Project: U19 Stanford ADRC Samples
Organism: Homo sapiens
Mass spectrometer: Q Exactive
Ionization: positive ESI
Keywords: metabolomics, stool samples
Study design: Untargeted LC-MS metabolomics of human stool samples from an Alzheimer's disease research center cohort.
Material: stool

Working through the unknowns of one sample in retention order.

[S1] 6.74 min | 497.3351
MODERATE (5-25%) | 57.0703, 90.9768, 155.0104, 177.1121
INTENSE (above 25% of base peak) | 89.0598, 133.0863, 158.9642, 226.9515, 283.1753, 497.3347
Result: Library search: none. Formula: undetermined. By mass alone: 133.0863 C6H13O3+, 89.0598 C4H9O2+, 57.0703 C4H9+.

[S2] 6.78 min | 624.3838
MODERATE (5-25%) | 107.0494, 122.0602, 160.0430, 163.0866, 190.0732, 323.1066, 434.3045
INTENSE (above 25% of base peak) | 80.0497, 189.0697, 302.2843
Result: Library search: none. Formula: undetermined. By mass alone: 122.0602 C7H8NO+, 107.0494 C7H7O+, 80.0497 C5H6N+.

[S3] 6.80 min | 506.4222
MODERATE (5-25%) | 69.0703 [C5H9+], 81.0702 [C6H9+], 83.0857 [C6H11+], 109.1015 [C8H13+], 201.1127 [C10H17O4+], 205.1228 [C13H17O2+], 289.1652
INTENSE (above 25% of base peak) | 149.0965 [C10H13O+], 165.0912 [C10H13O2+], 427.3570 [C29H47O2+ (loss of C2H9NO2)]
Result: Tentative composition C31H56NO4+.

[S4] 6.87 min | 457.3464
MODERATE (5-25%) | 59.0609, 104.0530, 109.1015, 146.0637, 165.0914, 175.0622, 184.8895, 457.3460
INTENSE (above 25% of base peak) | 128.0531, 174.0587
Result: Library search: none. Candidate ion formulas, none certain: C25H49N2O3S+ 0.64. The first would be C25H48N2O3S as [M+H]+. Assuming C25H49N2O3S+: peaks explained: 174.0587 C7H12NO2S+, 165.0914 C10H13O2+, 146.0637 C6H12NOS+, 128.0531 C6H10NS+, 109.1015 C8H13+, 104.0530 C4H10NS+, 59.0609 C2H7N2+.

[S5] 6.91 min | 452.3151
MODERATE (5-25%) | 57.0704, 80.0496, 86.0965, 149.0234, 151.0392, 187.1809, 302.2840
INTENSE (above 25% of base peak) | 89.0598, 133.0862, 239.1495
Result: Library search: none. Candidate ion formulas, none certain: C22H47NO6P+ 0.31. By mass alone: 133.0862 C6H13O3+, 89.0598 C4H9O2+, 86.0965 C5H12N+, 80.0496 C5H6N+, 57.0704 C4H9+.

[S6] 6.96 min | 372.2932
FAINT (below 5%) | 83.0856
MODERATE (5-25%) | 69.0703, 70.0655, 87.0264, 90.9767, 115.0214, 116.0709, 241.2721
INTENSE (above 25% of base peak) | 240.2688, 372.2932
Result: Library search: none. Candidate ion formulas, none certain: C21H42NO2S+ 0.85. The first would be C21H41NO2S as [M+H]+. Assuming C21H42NO2S+: main product ions: 240.2688 C16H34N+, 116.0709 C5H10NO2+, 115.0214 C5H7OS+, 87.0264 C4H7S+, 83.0856 C6H11+, 70.0655 C4H8N+, 69.0703 C5H9+.

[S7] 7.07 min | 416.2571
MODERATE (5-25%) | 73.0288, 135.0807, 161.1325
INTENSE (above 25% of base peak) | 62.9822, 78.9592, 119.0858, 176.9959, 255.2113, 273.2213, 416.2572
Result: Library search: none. Formula: undetermined. By mass alone: 161.1325 C12H17+, 135.0807 C9H11O+, 119.0858 C9H11+, 73.0288 C3H5O2+.

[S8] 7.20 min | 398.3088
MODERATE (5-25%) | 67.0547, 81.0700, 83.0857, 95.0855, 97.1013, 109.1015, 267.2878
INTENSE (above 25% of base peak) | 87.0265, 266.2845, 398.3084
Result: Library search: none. Candidate ion formulas, none certain: C23H44NO2S+ 0.17. By mass alone: 109.1015 C8H13+, 97.1013 C7H13+, 95.0855 C7H11+, 83.0857 C6H11+, 81.0700 C6H9+, 67.0547 C5H7+.

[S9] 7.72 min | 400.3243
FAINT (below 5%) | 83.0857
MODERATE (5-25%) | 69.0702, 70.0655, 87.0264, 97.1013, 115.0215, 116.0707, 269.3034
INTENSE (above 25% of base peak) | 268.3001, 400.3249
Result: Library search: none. Candidate ion formulas, none certain: C23H46NO2S+ 0.87. The first would be C23H45NO2S as [M+H]+. Assuming C23H46NO2S+: fragment formulas: 268.3001 C18H38N+, 116.0707 C5H10NO2+, 115.0215 C5H7OS+, 97.1013 C7H13+, 87.0264 C4H7S+, 70.0655 C4H8N+, 69.0702 C5H9+.

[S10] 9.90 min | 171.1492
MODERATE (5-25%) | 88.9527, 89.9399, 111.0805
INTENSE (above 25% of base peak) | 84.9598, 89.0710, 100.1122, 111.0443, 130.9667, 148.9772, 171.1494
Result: Tentative composition C9H19N2O+.
